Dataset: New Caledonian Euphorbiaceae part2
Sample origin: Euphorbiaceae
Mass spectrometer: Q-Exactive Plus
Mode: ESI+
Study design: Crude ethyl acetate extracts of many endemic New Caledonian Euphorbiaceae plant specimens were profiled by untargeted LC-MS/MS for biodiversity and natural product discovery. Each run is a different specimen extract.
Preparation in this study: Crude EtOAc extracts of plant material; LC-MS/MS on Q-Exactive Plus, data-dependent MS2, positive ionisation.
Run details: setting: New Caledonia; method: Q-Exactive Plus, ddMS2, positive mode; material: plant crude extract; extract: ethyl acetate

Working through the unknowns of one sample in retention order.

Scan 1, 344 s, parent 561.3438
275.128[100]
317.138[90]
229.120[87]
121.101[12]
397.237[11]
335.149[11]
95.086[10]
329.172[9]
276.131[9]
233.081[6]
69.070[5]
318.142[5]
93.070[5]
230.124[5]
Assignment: Fragments with one fitting formula: 95.086 C7H11+, 93.070 C7H9+, 69.070 C5H9+.

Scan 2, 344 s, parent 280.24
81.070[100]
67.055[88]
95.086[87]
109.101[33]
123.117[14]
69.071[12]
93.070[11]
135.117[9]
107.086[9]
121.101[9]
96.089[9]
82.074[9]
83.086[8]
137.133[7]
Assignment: Fragments with one fitting formula: 137.133 C10H17+, 135.117 C10H15+, 123.117 C9H15+, 109.101 C8H13+, 107.086 C8H11+, 95.086 C7H11+, 93.070 C7H9+, 83.086 C6H11+, 81.070 C6H9+, 69.071 C5H9+, 67.055 C5H7+.

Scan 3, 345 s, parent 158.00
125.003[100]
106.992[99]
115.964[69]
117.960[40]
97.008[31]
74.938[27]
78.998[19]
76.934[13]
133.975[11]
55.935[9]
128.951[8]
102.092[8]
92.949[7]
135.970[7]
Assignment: Reads as inorganic or metal-containing ion. This scan alone may not settle the call.

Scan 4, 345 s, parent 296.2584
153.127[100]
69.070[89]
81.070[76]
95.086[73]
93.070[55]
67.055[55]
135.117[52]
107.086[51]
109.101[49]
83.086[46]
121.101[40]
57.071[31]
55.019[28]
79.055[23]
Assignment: Fragments with one fitting formula: 153.127 C10H17O+, 135.117 C10H15+, 109.101 C8H13+, 107.086 C8H11+, 95.086 C7H11+, 93.070 C7H9+, 83.086 C6H11+, 81.070 C6H9+, 79.055 C6H7+, 69.070 C5H9+, 67.055 C5H7+.

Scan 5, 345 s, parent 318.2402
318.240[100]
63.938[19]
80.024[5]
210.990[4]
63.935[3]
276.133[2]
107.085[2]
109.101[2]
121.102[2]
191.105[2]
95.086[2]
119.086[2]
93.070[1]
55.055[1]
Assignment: Fragments with one fitting formula: 109.101 C8H13+, 107.085 C8H11+, 95.086 C7H11+, 93.070 C7H9+, 55.055 C4H7+.

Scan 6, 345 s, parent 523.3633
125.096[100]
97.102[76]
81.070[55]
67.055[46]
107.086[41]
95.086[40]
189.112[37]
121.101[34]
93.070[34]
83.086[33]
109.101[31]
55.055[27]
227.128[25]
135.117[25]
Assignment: Fragments with one fitting formula: 135.117 C10H15+, 125.096 C8H13O+, 109.101 C8H13+, 107.086 C8H11+, 97.102 C7H13+, 95.086 C7H11+, 93.070 C7H9+, 83.086 C6H11+, 81.070 C6H9+, 67.055 C5H7+.

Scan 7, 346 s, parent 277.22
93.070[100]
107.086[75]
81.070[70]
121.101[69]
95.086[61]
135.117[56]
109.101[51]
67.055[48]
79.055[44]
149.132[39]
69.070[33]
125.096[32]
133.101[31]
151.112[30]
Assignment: Fragments with one fitting formula: 69.070 C5H9+, 67.055 C5H7+.

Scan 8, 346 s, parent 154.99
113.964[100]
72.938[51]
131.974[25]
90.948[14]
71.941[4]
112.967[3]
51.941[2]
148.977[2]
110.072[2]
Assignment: Reads as inorganic or metal-containing ion.
